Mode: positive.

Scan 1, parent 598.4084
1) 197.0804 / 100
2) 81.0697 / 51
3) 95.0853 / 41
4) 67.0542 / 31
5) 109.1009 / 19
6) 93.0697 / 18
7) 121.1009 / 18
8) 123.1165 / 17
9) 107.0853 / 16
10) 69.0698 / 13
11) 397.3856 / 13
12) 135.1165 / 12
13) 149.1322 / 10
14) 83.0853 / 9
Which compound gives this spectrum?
Likely formula C36H52O6 ([M+NH4]+, ion C36H56NO6+). (p = 0.87). Eluted at 9.0 min.
Peaks:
- m/z 67.0542 C5H7+
- m/z 69.0698 C5H9+
- m/z 81.0697 C6H9+
- m/z 83.0853 C6H11+
- m/z 93.0697 C7H9+
- m/z 95.0853 C7H11+
- m/z 107.0853 C8H11+
- m/z 109.1009 C8H13+
- m/z 121.1009 C9H13+
- m/z 123.1165 C9H15+
- m/z 135.1165 C10H15+
- m/z 149.1322 C11H17+
- m/z 197.0804 C10H13O4+

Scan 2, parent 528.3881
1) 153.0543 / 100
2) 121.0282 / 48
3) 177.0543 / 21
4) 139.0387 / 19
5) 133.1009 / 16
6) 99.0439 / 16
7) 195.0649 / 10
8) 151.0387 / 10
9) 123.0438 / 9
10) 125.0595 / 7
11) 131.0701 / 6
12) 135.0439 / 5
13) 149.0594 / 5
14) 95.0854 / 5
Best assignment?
By mass alone: 153.0543 C8H9O3+, 139.0387 C7H7O3+, 133.1009 C10H13+, 131.0701 C6H11O3+, 125.0595 C7H9O2+, 123.0438 C7H7O2+, 99.0439 C5H7O2+, 95.0854 C7H11+. No formula scored well. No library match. Eluted at 9.0 min.

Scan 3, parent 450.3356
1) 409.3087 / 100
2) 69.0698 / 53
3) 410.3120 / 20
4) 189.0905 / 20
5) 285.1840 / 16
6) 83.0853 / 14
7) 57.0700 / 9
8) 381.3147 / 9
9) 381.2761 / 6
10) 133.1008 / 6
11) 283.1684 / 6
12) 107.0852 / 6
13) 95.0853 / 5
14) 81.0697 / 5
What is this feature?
Best ion formula, uncertain: C30H44NO2+. This ion alone may not settle the call. (p = 0.53). Eluted at 9.1 min.
Peaks:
- m/z 57.0700 C4H9+
- m/z 69.0698 C5H9+
- m/z 81.0697 C6H9+
- m/z 83.0853 C6H11+
- m/z 95.0853 C7H11+
- m/z 107.0852 C8H11+
- m/z 133.1008 C10H13+
- m/z 189.0905 C12H13O2+
- m/z 283.1684 C19H23O2+
- m/z 285.1840 C19H25O2+
- m/z 381.3147 C27H41O+
- m/z 409.3087 C28H41O2+

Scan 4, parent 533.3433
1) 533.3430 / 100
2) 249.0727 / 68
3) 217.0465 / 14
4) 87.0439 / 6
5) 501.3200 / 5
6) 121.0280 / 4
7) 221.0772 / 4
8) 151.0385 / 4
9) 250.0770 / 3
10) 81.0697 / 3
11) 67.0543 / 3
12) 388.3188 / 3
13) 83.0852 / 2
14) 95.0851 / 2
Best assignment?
Best ion formula, uncertain: C29H50NaO7+. This ion alone may not settle the call. (p = 0.70). Eluted at 9.1 min.
Peaks:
- m/z 67.0543 C5H7+
- m/z 81.0697 C6H9+
- m/z 87.0439 C4H7O2+
- m/z 121.0280 C7H5O2+
- m/z 151.0385 C8H7O3+
- m/z 217.0465 C10H10NaO4+
- m/z 221.0772 C10H14NaO4+
- m/z 249.0727 C11H14NaO5+
- m/z 533.3430 precursor

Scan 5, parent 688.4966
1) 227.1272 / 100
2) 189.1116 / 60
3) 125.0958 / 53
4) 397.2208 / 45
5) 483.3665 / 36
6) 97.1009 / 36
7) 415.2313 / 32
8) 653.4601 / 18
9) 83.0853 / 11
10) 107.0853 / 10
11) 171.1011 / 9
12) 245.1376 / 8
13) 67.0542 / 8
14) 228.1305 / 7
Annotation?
Best ion formula, uncertain: C37H70NO10+. Eluted at 9.1 min.
Peaks:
- m/z 67.0542 C5H7+
- m/z 83.0853 C6H11+
- m/z 97.1009 C7H13+
- m/z 107.0853 C8H11+
- m/z 125.0958 C8H13O+
- m/z 171.1011 C9H15O3+
- m/z 189.1116 C9H17O4+
- m/z 227.1272 C12H19O4+
- m/z 245.1376 C12H21O5+
- m/z 415.2313 C21H35O8+
- m/z 483.3665 C28H51O6+
- m/z 653.4601 C37H65O9+

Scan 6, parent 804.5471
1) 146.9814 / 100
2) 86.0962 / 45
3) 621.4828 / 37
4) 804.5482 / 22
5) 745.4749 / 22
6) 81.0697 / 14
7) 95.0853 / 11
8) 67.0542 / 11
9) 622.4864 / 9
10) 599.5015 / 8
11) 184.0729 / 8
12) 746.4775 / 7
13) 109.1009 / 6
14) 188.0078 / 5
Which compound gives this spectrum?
A weak lead: PC 36:4, C44H80NO8P, [M+Na]+. (p = 0.60). Eluted at 9.1 min.
Peaks:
- m/z 67.0542 C5H7+
- m/z 81.0697 C6H9+
- m/z 86.0962 C5H12N+
- m/z 95.0853 C7H11+
- m/z 109.1009 C8H13+
- m/z 146.9814 C2H5NaO4P+
- m/z 188.0078 C4H8NNaO4P+
- m/z 745.4749 C41H71NaO8P+
- m/z 804.5482 precursor

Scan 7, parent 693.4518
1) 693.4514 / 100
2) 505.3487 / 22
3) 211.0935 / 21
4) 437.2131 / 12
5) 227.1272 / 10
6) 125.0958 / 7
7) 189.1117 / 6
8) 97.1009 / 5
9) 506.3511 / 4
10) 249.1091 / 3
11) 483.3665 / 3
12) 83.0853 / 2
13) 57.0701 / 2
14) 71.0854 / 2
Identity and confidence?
Best ion formula, uncertain: C37H66NaO10+. Eluted at 9.1 min.
Peaks:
- m/z 57.0701 C4H9+
- m/z 71.0854 C5H11+
- m/z 83.0853 C6H11+
- m/z 97.1009 C7H13+
- m/z 125.0958 C8H13O+
- m/z 189.1117 C9H17O4+
- m/z 211.0935 C9H16NaO4+
- m/z 227.1272 C12H19O4+
- m/z 249.1091 C12H18NaO4+
- m/z 437.2131 C21H34NaO8+
- m/z 483.3665 C28H51O6+
- m/z 505.3487 C28H50NaO6+
- m/z 693.4514 precursor

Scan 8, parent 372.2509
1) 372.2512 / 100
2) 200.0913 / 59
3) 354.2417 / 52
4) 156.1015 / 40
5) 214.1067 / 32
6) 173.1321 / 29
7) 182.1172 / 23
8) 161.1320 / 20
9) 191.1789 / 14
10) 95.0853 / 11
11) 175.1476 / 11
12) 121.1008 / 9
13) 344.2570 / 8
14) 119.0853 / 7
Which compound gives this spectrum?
Precursor loses CO to 344.2570. By mass alone: 173.1321 C13H17+, 161.1320 C12H17+, 156.1015 C8H14NO2+, 121.1008 C9H13+, 119.0853 C9H11+, 95.0853 C7H11+. No formula scored well. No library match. Eluted at 9.1 min.

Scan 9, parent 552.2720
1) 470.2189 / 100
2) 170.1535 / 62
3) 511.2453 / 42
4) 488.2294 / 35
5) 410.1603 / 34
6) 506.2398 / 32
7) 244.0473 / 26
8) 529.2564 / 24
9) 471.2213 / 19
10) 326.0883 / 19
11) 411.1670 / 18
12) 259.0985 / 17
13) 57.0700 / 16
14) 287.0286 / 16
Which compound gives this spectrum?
By mass alone: 170.1535 C10H20NO+, 57.0700 C4H9+. No formula scored well. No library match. Eluted at 9.1 min.

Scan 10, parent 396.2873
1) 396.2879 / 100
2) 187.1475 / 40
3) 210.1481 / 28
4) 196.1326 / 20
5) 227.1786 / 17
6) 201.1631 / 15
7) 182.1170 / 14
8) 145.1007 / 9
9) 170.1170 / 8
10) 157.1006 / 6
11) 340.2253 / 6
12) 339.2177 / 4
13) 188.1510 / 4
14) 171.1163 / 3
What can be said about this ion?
Precursor loses C4H8 to 340.2253. By mass alone: 171.1163 C13H15+, 170.1170 C9H16NO2+, 157.1006 C12H13+, 145.1007 C11H13+. Ranked ion formulas (unconfirmed): C26H38NO2+ (score 0.35, explains 91%). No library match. Eluted at 9.1 min.

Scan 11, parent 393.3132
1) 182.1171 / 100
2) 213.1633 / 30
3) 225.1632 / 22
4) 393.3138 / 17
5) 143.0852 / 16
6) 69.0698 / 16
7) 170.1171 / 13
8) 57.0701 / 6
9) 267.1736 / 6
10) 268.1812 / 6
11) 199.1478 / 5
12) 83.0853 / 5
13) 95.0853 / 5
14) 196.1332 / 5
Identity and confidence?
Composition C28H41O+; not identified further. A better scan would help confirm this. Some main peaks are unassigned, so the spectrum may be mixed. Eluted at 9.1 min.

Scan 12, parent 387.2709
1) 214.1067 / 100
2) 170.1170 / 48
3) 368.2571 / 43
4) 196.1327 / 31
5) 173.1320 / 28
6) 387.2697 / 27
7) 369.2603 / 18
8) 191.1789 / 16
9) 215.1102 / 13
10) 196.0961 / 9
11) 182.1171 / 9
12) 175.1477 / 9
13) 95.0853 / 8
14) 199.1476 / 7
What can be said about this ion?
Likely formula C24H35NO3 ([M+H]+, ion C24H36NO3+). The selected precursor is its M+1 isotope peak. (p = 0.85). Eluted at 9.1 min.

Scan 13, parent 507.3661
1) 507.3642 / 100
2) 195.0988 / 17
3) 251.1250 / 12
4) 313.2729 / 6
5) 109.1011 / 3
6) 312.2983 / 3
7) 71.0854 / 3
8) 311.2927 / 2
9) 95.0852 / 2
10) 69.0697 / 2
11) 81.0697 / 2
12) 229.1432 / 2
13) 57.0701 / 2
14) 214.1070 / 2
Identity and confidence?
Best ion formula, uncertain: C28H52NaO6+. Eluted at 9.2 min.
Peaks:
- m/z 57.0701 C4H9+
- m/z 69.0697 C5H9+
- m/z 71.0854 C5H11+
- m/z 81.0697 C6H9+
- m/z 95.0852 C7H11+
- m/z 109.1011 C8H13+
- m/z 195.0988 C9H16NaO3+
- m/z 229.1432 C12H21O4+
- m/z 251.1250 C12H20NaO4+
- m/z 311.2927 C20H39O2+
- m/z 313.2729 C19H37O3+
- m/z 507.3642 precursor

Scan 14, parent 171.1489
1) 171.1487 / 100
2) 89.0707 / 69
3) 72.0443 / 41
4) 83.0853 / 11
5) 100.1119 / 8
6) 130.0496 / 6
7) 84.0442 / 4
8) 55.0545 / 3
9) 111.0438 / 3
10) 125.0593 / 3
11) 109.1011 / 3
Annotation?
[M+H]+ of C9H18N2O; best candidate, uncertain: 3-Cyclohexyl-1,1-dimethylurea, CN(C)C(=O)NC1CCCCC1. (p = 0.64). Eluted at 9.2 min.
Chance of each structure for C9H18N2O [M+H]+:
- 3-Cyclohexyl-1,1-dimethylurea, CN(C)C(=O)NC1CCCCC1, p=0.64
- not listed, p=0.36
Peaks:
- m/z 55.0545 C4H7+
- m/z 72.0443 C3H6NO+
- m/z 83.0853 C6H11+
- m/z 84.0442 C4H6NO+
- m/z 89.0707 C3H9N2O+
- m/z 100.1119 C6H14N+
- m/z 109.1011 C8H13+
- m/z 171.1487 precursor

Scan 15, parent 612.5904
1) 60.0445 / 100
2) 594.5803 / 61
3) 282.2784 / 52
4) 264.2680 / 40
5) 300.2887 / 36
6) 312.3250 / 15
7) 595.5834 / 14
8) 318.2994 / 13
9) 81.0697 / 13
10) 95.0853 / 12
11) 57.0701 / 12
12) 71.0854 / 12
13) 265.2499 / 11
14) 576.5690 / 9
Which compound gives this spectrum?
A weak lead: Cer 38:0;O3, C38H77NO4, [M+H]+. (p = 0.68). Eluted at 9.2 min.
Peaks:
- m/z 57.0701 C4H9+
- m/z 60.0445 C2H6NO+
- m/z 71.0854 C5H11+
- m/z 81.0697 C6H9+
- m/z 95.0853 C7H11+
- m/z 264.2680 C18H34N+
- m/z 282.2784 C18H36NO+
- m/z 300.2887 C18H38NO2+
- m/z 312.3250 C20H42NO+
- m/z 318.2994 C18H40NO3+
- m/z 576.5690 C38H74NO2+
- m/z 594.5803 C38H76NO3+

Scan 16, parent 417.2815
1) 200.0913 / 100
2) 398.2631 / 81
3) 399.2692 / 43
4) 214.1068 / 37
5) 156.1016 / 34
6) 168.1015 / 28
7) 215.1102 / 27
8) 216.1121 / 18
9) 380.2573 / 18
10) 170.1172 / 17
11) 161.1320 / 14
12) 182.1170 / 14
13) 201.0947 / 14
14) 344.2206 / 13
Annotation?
Likely formula C25H37NO4 ([M+H]+, ion C25H38NO4+). The selected precursor is its M+1 isotope peak. (p = 0.85). Eluted at 9.2 min.

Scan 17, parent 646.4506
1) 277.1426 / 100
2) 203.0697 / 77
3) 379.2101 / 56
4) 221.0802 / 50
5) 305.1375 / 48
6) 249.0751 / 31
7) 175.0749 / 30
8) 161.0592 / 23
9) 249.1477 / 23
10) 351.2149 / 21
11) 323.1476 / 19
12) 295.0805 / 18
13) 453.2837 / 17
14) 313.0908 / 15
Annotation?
Best ion formula, uncertain: C34H64NO10+. This ion alone may not settle the call. (p = 0.56). Eluted at 9.2 min.
Peaks:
- m/z 161.0592 C10H9O2+
- m/z 175.0749 C11H11O2+
- m/z 203.0697 C12H11O3+
- m/z 221.0802 C12H13O4+
- m/z 249.0751 C13H13O5+
- m/z 249.1477 C15H21O3+
- m/z 277.1426 C16H21O4+
- m/z 295.0805 C14H15O7+
- m/z 305.1375 C17H21O5+
- m/z 313.0908 C14H17O8+
- m/z 323.1476 C17H23O6+
- m/z 351.2149 C20H31O5+

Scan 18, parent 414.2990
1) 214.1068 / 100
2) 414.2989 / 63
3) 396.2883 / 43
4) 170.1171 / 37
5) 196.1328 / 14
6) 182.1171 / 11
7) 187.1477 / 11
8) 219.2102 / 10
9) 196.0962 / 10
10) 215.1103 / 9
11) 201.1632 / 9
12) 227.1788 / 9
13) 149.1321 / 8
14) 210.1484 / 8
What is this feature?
Likely formula C26H39NO3 ([M+H]+, ion C26H40NO3+). (p = 0.99). Eluted at 9.2 min.
Chance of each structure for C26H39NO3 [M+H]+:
- CC=C(C)C1C=CC2CC(C)CC(C)C2C1C(O)=C1C(=O)C(C(C)CC)N(C)C1=O, p=0.28
- Trichobotrysin E, CC=C(C)C1C(C)=CC2CCCC(C)C2C1C(O)=C1C(=O)C(C(C)CC)N(C)C1=O, p=0.17
- not listed, p=0.55
Peaks:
- m/z 149.1321 C11H17+
- m/z 170.1171 C9H16NO2+
- m/z 182.1171 C10H16NO2+
- m/z 187.1477 C14H19+
- m/z 196.0962 C10H14NO3+
- m/z 196.1328 C11H18NO2+
- m/z 201.1632 C15H21+
- m/z 210.1484 C12H20NO2+
- m/z 219.2102 C16H27+
- m/z 227.1788 C17H23+
- m/z 396.2883 C26H38NO2+
- m/z 414.2989 precursor

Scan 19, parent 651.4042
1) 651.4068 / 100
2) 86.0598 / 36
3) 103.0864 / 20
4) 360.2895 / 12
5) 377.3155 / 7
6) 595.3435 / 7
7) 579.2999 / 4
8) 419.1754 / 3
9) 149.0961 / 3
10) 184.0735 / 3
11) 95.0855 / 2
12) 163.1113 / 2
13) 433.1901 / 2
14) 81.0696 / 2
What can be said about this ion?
Precursor loses C4H8 to 595.3435. By mass alone: 163.1113 C11H15O+, 149.0961 C10H13O+, 103.0864 C4H11N2O+, 95.0855 C7H11+, 86.0598 C4H8NO+, 81.0696 C6H9+. No formula scored well. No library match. Eluted at 9.2 min.

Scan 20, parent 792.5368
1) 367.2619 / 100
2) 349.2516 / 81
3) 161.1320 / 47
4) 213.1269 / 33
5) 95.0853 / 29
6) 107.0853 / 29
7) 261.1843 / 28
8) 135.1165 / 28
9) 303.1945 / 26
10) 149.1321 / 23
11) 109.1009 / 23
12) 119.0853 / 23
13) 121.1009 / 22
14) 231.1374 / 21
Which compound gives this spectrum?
By mass alone: 161.1320 C12H17+, 149.1321 C11H17+, 135.1165 C10H15+, 121.1009 C9H13+, 119.0853 C9H11+, 109.1009 C8H13+, 107.0853 C8H11+, 95.0853 C7H11+. No formula scored well. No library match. Eluted at 9.2 min.

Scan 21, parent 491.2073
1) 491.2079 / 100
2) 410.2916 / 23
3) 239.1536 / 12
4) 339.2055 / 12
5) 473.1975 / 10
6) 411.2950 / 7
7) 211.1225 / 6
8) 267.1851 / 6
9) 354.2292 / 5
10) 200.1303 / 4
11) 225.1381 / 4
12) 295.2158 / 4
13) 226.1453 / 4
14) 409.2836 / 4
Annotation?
Precursor loses H2O to 473.1975. No formula scored well. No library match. Eluted at 9.2 min.

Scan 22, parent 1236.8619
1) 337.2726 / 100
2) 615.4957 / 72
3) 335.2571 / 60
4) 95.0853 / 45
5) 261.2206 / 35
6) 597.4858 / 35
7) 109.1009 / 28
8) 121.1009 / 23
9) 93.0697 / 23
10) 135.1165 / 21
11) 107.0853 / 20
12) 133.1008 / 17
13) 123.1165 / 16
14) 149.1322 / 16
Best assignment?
By mass alone: 149.1322 C11H17+, 135.1165 C10H15+, 133.1008 C10H13+, 123.1165 C9H15+, 121.1009 C9H13+, 109.1009 C8H13+, 107.0853 C8H11+, 95.0853 C7H11+, 93.0697 C7H9+. No formula scored well. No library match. Eluted at 9.2 min.

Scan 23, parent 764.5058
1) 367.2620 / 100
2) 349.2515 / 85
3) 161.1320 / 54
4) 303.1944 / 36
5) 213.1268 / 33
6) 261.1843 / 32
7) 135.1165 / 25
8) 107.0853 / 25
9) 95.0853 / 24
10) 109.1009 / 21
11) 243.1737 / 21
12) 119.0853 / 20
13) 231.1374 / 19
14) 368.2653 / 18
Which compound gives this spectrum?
By mass alone: 161.1320 C12H17+, 135.1165 C10H15+, 119.0853 C9H11+, 109.1009 C8H13+, 107.0853 C8H11+, 95.0853 C7H11+. No formula scored well. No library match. Eluted at 9.2 min.

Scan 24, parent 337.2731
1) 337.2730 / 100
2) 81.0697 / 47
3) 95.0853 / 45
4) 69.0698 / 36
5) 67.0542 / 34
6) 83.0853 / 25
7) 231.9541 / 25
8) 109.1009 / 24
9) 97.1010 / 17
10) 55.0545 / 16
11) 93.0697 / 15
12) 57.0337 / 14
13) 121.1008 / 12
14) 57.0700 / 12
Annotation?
A weak lead: MG 18:2, C21H38O4, [M+H-H2O]+. (p = 0.69). Eluted at 9.2 min.
Peaks:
- m/z 55.0545 C4H7+
- m/z 57.0337 C3H5O+
- m/z 57.0700 C4H9+
- m/z 67.0542 C5H7+
- m/z 69.0698 C5H9+
- m/z 81.0697 C6H9+
- m/z 83.0853 C6H11+
- m/z 93.0697 C7H9+
- m/z 95.0853 C7H11+
- m/z 97.1010 C7H13+
- m/z 109.1009 C8H13+
- m/z 121.1008 C9H13+
- m/z 337.2730 precursor

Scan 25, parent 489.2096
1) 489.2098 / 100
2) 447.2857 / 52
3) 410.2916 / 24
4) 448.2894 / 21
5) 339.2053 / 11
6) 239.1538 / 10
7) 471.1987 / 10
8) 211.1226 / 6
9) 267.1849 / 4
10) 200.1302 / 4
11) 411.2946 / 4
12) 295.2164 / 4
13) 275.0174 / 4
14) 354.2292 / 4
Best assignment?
Best ion formula, uncertain: C26H38BrN2O2+. Eluted at 9.2 min.

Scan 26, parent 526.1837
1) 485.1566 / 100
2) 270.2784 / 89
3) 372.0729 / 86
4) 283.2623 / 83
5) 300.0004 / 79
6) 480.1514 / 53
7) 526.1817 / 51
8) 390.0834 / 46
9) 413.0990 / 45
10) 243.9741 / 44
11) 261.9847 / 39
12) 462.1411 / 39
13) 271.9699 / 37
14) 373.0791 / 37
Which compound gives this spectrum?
No formula scored well. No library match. Eluted at 9.2 min.

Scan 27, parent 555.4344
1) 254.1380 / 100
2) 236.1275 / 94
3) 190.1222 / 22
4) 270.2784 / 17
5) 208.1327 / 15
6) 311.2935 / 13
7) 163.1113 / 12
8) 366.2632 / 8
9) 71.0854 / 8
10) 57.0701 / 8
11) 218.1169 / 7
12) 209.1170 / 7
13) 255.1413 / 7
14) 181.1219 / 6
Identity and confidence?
Best ion formula, uncertain: C31H59N2O6+. (p = 0.57). Eluted at 9.2 min.
Peaks:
- m/z 57.0701 C4H9+
- m/z 71.0854 C5H11+
- m/z 163.1113 C11H15O+
- m/z 181.1219 C11H17O2+
- m/z 190.1222 C12H16NO+
- m/z 208.1327 C12H18NO2+
- m/z 209.1170 C12H17O3+
- m/z 218.1169 C13H16NO2+
- m/z 236.1275 C13H18NO3+
- m/z 254.1380 C13H20NO4+
- m/z 270.2784 C17H36NO+
- m/z 311.2935 C20H39O2+
- m/z 366.2632 C21H36NO4+

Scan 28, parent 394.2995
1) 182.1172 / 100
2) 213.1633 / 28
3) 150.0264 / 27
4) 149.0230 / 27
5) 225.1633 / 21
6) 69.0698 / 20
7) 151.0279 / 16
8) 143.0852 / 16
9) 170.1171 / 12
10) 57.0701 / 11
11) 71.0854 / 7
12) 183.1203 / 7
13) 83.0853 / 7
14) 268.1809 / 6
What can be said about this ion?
By mass alone: 170.1171 C9H16NO2+, 143.0852 C11H11+, 83.0853 C6H11+, 71.0854 C5H11+, 69.0698 C5H9+, 57.0701 C4H9+. No formula scored well. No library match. Eluted at 9.3 min.

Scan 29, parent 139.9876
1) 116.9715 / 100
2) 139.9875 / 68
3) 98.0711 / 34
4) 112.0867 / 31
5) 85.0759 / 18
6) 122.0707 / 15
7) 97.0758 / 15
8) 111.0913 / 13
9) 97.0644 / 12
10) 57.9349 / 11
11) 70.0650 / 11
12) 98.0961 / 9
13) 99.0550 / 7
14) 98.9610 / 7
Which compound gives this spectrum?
No formula scored well. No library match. Eluted at 9.3 min.

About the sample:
Organism or sample type: Alternaria
MS platform: Q Exactive
Study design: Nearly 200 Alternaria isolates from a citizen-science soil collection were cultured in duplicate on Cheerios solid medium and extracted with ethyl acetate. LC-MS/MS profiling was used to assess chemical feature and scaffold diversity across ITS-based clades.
Extract: ethyl acetate
Time: 3 weeks
Material: fungal culture extract
Method: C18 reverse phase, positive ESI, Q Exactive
Data set: Chemical and Genetic Fungal Diversity
